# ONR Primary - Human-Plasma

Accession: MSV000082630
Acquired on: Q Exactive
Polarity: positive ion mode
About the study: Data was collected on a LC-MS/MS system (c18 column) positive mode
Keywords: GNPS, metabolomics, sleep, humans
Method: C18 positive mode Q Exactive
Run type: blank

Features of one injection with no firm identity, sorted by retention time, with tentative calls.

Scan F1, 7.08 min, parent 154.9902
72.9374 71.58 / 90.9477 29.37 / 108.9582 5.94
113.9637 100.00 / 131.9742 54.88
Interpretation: Likely inorganic or metal-containing ion. Confidence 0.80.

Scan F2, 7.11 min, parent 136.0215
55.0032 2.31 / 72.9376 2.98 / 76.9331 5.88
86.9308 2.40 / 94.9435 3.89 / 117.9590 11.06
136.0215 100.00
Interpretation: Likely inorganic or metal-containing ion. Confidence 0.80.

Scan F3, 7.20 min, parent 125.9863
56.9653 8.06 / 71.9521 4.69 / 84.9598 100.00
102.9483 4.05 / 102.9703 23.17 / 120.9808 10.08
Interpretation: Probably not a sample metabolite as such: calcium adduct ion, CaC3H4NO2+. Confidence 0.65.

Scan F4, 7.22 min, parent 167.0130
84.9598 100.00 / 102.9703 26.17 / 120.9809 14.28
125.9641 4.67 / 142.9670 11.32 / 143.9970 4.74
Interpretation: Likely inorganic or metal-containing ion. Confidence 0.80.

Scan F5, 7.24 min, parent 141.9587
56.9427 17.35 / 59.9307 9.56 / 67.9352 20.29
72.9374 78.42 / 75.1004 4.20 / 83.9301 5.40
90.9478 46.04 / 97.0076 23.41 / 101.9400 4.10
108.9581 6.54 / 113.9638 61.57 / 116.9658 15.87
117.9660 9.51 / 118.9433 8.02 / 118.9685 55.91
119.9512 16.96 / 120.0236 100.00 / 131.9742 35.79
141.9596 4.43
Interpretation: Likely inorganic or metal-containing ion. Confidence 0.80.

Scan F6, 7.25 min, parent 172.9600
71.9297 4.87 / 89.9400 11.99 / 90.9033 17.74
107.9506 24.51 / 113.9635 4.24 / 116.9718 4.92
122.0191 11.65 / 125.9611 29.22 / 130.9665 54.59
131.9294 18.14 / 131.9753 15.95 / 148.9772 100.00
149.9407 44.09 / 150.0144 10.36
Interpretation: Likely inorganic or metal-containing ion. Confidence 0.80.

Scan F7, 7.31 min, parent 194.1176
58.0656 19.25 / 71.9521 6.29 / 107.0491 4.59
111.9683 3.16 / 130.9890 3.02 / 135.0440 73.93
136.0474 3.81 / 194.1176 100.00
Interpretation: Losses from the precursor: C3H9N to 135.0440. Tentatively (4-carboxyphenyl)methyl-trimethylazanium, C[N+](C)(C)Cc1ccc(C(=O)O)cc1 or a related isomer (C11H16NO2, [M]+). Confidence 0.52.
Ranked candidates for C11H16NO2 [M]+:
- (4-carboxyphenyl)methyl-trimethylazanium, C[N+](C)(C)Cc1ccc(C(=O)O)cc1 0.35
- (3-carboxyphenyl)methyl-trimethylazanium, C[N+](C)(C)Cc1cccc(C(=O)O)c1 0.06
- other 0.59

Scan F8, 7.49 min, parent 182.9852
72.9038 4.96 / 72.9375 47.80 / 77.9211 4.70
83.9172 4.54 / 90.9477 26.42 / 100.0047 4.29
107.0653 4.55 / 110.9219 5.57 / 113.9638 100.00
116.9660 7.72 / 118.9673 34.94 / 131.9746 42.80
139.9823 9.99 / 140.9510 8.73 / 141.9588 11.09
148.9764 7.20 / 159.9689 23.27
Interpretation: Likely inorganic or metal-containing ion. Confidence 0.80.
